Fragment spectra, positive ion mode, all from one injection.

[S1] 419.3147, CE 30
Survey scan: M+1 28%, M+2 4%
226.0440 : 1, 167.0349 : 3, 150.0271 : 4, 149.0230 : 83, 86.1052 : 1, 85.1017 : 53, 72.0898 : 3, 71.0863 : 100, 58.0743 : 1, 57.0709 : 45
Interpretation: By mass alone: 85.1017 C6H13+, 71.0863 C5H11+. Retention time: 329 s.

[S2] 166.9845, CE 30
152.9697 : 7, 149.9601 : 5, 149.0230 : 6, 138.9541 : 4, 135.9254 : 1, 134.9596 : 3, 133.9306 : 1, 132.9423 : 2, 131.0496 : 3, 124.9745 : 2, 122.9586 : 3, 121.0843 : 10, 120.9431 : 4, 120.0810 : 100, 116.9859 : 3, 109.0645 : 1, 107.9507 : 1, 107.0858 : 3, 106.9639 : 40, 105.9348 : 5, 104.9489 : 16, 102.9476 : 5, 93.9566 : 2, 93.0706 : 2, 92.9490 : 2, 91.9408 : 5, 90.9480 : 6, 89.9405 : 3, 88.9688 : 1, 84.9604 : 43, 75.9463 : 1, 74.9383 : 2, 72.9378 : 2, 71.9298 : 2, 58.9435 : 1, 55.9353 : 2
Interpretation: Likely inorganic or metal-containing ion. Confidence 0.80. Retention time: 329 s.

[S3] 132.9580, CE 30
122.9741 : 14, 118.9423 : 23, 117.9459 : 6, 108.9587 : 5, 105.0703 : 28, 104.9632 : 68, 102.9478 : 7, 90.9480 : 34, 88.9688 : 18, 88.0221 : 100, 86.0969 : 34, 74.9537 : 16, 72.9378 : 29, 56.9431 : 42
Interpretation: Likely inorganic or metal-containing ion. Confidence 0.80. The spectrum may be mixed. Retention time: 330 s.

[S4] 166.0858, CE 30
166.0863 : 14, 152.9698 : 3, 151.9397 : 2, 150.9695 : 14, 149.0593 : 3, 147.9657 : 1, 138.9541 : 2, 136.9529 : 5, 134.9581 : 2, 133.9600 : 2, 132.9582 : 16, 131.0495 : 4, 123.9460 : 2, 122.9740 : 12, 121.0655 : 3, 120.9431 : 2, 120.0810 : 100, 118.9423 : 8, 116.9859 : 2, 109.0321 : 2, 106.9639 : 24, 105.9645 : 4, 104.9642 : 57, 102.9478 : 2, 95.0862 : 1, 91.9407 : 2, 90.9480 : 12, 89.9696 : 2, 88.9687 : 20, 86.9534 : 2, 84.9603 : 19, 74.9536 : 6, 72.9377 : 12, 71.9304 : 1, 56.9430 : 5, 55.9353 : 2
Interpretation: [M+H]+ of C9H11NO2, probably Phenylalanine, NC(Cc1ccccc1)C(=O)O. Some main peaks are unassigned, so the spectrum may be mixed. Retention time: 330 s.

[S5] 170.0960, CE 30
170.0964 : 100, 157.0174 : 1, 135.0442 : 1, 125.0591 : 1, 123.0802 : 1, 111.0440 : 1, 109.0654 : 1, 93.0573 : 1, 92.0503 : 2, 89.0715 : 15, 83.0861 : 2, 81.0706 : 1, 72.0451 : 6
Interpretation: The ion is C12H12N+. Retention time: 331 s.

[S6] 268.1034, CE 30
268.1057 : 6 "C10H14N5O4+ precursor", 227.9350 : 2, 136.0622 : 100 "C5H6N5+", 127.8962 : 2, 120.0811 : 3, 109.1013 : 4, 97.1016 : 3, 95.0862 : 6 "C7H11+", 90.0199 : 2, 83.0861 : 3, 81.0706 : 4, 70.0661 : 5 "C4H8N+", 69.0706 : 3, 67.0551 : 2, 57.0708 : 3
Interpretation: [M+H]+ of C10H13N5O4; probably Adenosine, Nc1ncnc2c1ncn2C1OC(CO)C(O)C1O or a near isomer. Likely class: Purine nucleosides. Confidence 0.79. Retention time: 334 s.
Ranked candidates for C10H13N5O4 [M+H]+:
  Adenosine, Nc1ncnc2c1ncn2C1OC(CO)C(O)C1O: 0.40
  other: 0.60

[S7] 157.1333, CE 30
157.1335 : 100 "C8H17N2O+ precursor", 142.9371 : 6, 141.0007 : 4, 139.0755 : 11, 125.0593 : 2, 124.9268 : 6, 121.1009 : 3, 114.1280 : 5 "C7H16N+ (HNCO lost)", 112.0757 : 3, 111.0811 : 14 "C7H11O+ (CH6N2 lost)", 102.9706 : 3, 99.0442 : 3, 97.0654 : 19 "C6H9O+ (C2H8N2 lost)", 95.0864 : 7 "C7H11+ (CH6N2O lost)", 93.0706 : 7 "C7H9+ (CH8N2O lost)", 84.9604 : 27, 84.0446 : 1, 83.0861 : 4 "C6H11+ (C2H6N2O lost)", 81.0706 : 3, 79.0549 : 2, 75.0560 : 4 "C2H7N2O+ (C6H10 lost)", 74.9315 : 2, 73.0402 : 75 "C2H5N2O+ (C6H12 lost)", 72.0451 : 8 "C3H6NO+ (C5H11N lost)", 71.0498 : 3, 69.0707 : 16 "C5H9+ (C3H8N2O lost)", 67.0546 : 2, 61.0405 : 5, 58.0659 : 4 "C3H8N+ (C5H9NO lost)", 57.0344 : 2, 55.0551 : 4 "C4H7+", 53.0394 : 3 "C4H5+"
Interpretation: Likely formula C8H16N2O ([M+H]+, ion C8H17N2O+). Confidence 0.79. Retention time: 334 s.

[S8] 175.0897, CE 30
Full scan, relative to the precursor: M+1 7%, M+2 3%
175.0896 : 12 "C7H15N2OS+ precursor", 161.9707 : 2, 161.0089 : 4, 160.0140 : 1, 143.9588 : 1, 132.9665 : 3, 132.0815 : 2, 131.0357 : 2, 130.0325 : 88 "C5H8NOS+ (C2H7N lost)", 117.9797 : 7, 116.9726 : 4, 115.9641 : 4, 114.9570 : 7, 113.9639 : 2, 98.9598 : 3, 97.0653 : 1, 95.0167 : 1, 89.0253 : 1, 88.0221 : 100 "C3H6NS+ (C4H9NO lost)", 86.0069 : 2, 74.9383 : 1, 70.9976 : 1, 62.9907 : 1
Interpretation: Likely formula C7H14N2OS ([M+H]+, ion C7H15N2OS+). Confidence 0.89. Retention time: 335 s.
Ranked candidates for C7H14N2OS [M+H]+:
  N,N-dimethylmorpholine-4-carbothioamide, CN(C)C(=S)N1CCOCC1: 0.37
  other: 0.63

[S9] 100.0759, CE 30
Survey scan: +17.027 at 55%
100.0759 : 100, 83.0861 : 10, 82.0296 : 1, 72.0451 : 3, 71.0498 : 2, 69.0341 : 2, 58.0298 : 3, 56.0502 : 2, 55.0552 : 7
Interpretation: Neutral losses: C2H4 to 72.0451, CH5N to 69.0341, C3H6 to 58.0298, CH3NO to 55.0552. By mass alone: 72.0451 C3H6NO+, 71.0498 C4H7O+, 69.0341 C4H5O+, 56.0502 C3H6N+. Retention time: 335 s.

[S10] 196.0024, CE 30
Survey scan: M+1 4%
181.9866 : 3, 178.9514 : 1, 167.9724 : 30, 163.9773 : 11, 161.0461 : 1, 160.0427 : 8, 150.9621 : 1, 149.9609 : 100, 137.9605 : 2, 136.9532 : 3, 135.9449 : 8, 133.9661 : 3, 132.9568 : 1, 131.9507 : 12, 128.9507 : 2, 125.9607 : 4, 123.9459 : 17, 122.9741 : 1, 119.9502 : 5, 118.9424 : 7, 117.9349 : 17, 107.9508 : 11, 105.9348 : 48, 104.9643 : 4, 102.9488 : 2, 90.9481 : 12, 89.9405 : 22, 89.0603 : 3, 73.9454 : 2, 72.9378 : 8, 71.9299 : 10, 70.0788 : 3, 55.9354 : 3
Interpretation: Likely inorganic or metal-containing ion. Confidence 0.80. Retention time: 335 s.

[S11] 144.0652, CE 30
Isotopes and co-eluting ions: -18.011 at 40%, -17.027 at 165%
144.0654 : 91 "C6H10NO3+ precursor", 127.0390 : 44 "C6H7O3+ (NH3 lost)", 116.9728 : 100, 99.0442 : 47 "C5H7O2+ (CH3NO lost)", 98.0606 : 61 "C5H8NO+ (CH2O2 lost)", 84.0453 : 67 "C4H6NO+ (C2H4O2 lost)", 72.1049 : 83
Interpretation: The ion is C6H10NO3+. Confidence 0.98. Retention time: 335 s.
Ranked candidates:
  Glutamic acid gamma methyl ester, COC(=O)CCC(N)C(=O)O as [M+H-H2O]+: 0.08
  NC(=O)CC=CCC(=O)O as [M+H]+ (in silico): 0.07
  other: 0.85

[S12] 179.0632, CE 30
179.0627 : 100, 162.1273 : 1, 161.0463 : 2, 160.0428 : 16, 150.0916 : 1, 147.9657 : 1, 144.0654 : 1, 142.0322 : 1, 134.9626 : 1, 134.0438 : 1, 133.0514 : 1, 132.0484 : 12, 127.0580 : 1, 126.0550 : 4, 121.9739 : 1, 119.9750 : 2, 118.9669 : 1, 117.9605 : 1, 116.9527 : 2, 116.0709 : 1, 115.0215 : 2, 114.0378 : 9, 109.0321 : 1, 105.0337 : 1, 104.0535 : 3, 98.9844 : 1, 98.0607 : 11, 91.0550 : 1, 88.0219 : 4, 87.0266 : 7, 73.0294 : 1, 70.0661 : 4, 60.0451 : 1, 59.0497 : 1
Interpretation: Likely inorganic or metal-containing ion. A better scan would help confirm this. Confidence 0.78. Retention time: 336 s.

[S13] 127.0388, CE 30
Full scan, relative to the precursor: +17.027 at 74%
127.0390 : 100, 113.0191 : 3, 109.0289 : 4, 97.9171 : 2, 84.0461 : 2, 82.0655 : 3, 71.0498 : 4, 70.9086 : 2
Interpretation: The ion is C6H7O3+. Retention time: 337 s.

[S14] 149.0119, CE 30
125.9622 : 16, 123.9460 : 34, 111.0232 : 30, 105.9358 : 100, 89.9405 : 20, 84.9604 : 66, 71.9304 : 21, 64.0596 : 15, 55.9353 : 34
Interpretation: Likely inorganic or metal-containing ion. Confidence 0.80. Retention time: 337 s.

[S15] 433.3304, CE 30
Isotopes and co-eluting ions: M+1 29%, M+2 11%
287.0537 : 5, 149.0229 : 79 "C8H5O3+", 125.0275 : 4, 85.1015 : 70 "C6H13+", 71.0862 : 100 "C5H11+", 57.0709 : 46 "C4H9+", 53.0383 : 4 "C4H5+"
Interpretation: Likely formula C27H44O4 ([M+H]+, ion C27H45O4+). Likely class: Benzene and substituted derivatives. Confidence 0.92. Retention time: 338 s.
Ranked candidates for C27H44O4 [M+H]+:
  CC(C)CCCCCCCOC(=O)c1ccccc1C(=O)OCCCCCCC(C)C: 0.14
  2-O-decyl 1-O-nonyl benzene-1,2-dicarboxylate, CCCCCCCCCCOC(=O)c1ccccc1C(=O)OCCCCCCCCC: 0.09
  other: 0.77

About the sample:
Source: Homo sapiens
Mass spectrometer: Agilent 6545 QTOF
Material: breast cancer cells
Extract: 80% methanol
Genotype: control (empty vector)
Strain: MDA-MB-231
Sample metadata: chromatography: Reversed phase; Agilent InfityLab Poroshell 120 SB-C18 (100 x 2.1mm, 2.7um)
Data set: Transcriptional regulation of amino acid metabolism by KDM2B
